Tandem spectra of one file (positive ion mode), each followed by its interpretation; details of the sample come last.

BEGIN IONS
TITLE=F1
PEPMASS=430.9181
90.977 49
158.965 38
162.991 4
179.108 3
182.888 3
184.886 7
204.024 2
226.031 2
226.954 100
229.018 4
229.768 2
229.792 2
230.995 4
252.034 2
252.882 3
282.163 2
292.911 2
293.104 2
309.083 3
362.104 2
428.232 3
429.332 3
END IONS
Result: Likely inorganic or metal-containing ion. Confidence 0.80. It comes off at 600 s.

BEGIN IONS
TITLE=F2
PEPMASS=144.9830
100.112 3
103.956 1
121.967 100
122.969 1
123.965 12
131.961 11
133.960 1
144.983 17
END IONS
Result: Best ion formula, uncertain: C5H2N2NaS+. A better scan would help confirm this. Much of the strong signal is not assigned to this ion. It comes off at 601 s.

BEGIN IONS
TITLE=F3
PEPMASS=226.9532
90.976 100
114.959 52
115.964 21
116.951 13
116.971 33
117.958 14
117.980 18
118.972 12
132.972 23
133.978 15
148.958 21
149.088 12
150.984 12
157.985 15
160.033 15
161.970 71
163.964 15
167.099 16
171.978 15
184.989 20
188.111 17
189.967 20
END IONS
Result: Likely inorganic or metal-containing ion. A better scan would help confirm this. Confidence 0.78. It comes off at 601 s.

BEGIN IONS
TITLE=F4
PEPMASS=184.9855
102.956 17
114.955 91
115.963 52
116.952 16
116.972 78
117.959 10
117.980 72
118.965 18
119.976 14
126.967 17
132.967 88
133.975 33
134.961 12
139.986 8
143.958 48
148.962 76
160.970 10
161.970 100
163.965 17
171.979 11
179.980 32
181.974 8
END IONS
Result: Likely inorganic or metal-containing ion. Confidence 0.80. It comes off at 603 s.

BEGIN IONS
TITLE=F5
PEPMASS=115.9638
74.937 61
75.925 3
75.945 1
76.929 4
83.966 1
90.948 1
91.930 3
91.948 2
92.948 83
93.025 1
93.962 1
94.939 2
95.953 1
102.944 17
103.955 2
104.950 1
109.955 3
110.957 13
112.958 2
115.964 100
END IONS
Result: Likely inorganic or metal-containing ion. Confidence 0.80. It comes off at 603 s.

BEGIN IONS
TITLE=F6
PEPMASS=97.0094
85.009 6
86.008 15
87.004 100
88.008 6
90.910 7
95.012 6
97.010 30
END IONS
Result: Best ion formula, uncertain: C2H3F2O2+. Much of the strong signal is not assigned to this ion. It comes off at 603 s.

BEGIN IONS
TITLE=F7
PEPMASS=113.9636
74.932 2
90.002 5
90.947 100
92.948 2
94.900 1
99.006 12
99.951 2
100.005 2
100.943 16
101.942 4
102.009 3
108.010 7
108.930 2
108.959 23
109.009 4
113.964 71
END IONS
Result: Likely inorganic or metal-containing ion. Confidence 0.80. It comes off at 605 s.

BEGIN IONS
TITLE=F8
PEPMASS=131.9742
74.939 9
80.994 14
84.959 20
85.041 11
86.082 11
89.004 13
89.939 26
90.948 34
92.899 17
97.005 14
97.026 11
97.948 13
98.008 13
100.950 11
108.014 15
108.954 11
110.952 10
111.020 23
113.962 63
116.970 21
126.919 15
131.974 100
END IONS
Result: Likely inorganic or metal-containing ion. A better scan would help confirm this. Confidence 0.78. It comes off at 605 s.

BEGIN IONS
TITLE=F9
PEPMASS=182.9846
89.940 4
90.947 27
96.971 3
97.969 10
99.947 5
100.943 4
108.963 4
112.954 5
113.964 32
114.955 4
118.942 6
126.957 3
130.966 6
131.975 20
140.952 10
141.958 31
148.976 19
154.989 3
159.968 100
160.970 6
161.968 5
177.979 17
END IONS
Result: Likely inorganic or metal-containing ion. Confidence 0.80. It comes off at 607 s.

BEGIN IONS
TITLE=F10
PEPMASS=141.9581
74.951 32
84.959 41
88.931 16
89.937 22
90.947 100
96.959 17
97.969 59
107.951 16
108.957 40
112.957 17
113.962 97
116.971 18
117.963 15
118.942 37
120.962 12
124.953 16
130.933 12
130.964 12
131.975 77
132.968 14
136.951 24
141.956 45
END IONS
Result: Likely inorganic or metal-containing ion. Confidence 0.80. It comes off at 608 s.

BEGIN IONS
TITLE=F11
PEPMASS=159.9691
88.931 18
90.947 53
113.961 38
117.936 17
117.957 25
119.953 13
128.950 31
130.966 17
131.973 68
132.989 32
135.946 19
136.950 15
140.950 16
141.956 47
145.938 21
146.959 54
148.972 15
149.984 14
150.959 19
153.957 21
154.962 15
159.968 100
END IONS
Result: Likely inorganic or metal-containing ion. Confidence 0.80. It comes off at 611 s.

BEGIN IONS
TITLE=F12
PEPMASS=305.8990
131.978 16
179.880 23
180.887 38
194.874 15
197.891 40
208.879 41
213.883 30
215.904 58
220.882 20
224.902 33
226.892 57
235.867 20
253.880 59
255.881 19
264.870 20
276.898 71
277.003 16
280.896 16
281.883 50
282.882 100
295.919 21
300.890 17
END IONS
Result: Likely inorganic or metal-containing ion. A better scan would help confirm this. Confidence 0.78. It comes off at 613 s.

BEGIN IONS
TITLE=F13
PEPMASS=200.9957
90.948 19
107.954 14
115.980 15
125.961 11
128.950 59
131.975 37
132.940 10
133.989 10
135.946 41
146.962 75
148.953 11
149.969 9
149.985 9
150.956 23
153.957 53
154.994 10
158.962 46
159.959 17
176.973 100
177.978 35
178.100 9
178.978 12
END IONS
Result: Likely inorganic or metal-containing ion. Confidence 0.80. It comes off at 615 s.

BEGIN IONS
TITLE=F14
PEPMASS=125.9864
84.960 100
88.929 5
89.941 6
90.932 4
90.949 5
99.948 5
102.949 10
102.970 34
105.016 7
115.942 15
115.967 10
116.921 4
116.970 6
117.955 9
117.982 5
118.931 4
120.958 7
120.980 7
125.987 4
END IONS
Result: Reads as calcium adduct ion (CaC3H4NO2+). Confidence 0.74. It comes off at 619 s.

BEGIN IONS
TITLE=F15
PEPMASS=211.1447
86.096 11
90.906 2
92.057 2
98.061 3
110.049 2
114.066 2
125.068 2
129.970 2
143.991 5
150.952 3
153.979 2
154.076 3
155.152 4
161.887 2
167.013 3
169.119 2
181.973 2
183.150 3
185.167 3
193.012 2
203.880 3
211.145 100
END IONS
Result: Best ion formula, uncertain: C11H19N2O2+. It comes off at 620 s.

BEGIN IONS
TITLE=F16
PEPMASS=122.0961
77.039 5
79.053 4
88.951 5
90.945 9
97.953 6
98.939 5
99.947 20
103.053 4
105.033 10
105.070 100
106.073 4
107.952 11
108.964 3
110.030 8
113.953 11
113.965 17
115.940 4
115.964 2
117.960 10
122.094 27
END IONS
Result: Ion formula C8H12N+; adduct and structure open. A better scan would help confirm this. Confidence 0.96. It comes off at 621 s.
Fragment ions: 77.039 C6H5+ (loss of C2H7N); 79.053 C6H7+ (loss of C2H5N); 105.070 C8H9+ (loss of NH3)

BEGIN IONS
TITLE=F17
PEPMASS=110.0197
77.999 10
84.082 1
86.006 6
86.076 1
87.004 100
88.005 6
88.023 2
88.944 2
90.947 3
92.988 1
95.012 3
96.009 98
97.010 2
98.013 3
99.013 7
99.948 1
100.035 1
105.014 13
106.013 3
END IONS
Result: Reads as magnesium adduct ion (MgC2H4N3O+). A better scan would help confirm this. Confidence 0.90. It comes off at 627 s.

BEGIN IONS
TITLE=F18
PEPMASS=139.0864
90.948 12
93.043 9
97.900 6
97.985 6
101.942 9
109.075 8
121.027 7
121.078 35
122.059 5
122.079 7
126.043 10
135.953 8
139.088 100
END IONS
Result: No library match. Formula: undetermined. Precursor loses NH3 to 122.059, CH2O to 109.075. It comes off at 637 s.

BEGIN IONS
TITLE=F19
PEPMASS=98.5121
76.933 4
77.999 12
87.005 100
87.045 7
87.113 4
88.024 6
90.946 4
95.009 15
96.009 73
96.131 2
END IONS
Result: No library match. Formula: undetermined. It comes off at 637 s.

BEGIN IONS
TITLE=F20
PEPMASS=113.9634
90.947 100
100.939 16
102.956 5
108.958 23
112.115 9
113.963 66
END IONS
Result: Reads as iron adduct ion (FeC2H4NO+). A better scan would help confirm this. Confidence 0.95. It comes off at 637 s.

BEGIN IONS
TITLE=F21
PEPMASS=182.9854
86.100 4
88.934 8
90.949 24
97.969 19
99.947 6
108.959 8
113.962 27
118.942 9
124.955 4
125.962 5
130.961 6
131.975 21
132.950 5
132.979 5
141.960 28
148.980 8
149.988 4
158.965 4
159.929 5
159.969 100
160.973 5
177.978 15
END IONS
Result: Likely inorganic or metal-containing ion. Confidence 0.80. It comes off at 641 s.

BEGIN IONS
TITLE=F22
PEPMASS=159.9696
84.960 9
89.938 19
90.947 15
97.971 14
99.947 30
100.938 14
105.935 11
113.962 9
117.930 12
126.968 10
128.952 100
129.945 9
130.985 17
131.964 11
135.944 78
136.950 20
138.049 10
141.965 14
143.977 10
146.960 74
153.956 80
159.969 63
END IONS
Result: Likely inorganic or metal-containing ion. A better scan would help confirm this. Confidence 0.78. It comes off at 642 s.

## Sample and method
Species named by the depositors: Escherichia coli
Mass spectrometer: maXis 4G
Preparation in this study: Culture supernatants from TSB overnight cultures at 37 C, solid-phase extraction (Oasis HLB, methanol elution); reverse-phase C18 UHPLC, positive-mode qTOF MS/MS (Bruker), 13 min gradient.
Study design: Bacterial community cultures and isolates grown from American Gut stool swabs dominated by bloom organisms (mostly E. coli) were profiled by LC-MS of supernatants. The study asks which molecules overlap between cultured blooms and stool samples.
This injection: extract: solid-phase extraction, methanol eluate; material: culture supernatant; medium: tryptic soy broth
Study: AMG Bloom Attack
Accession: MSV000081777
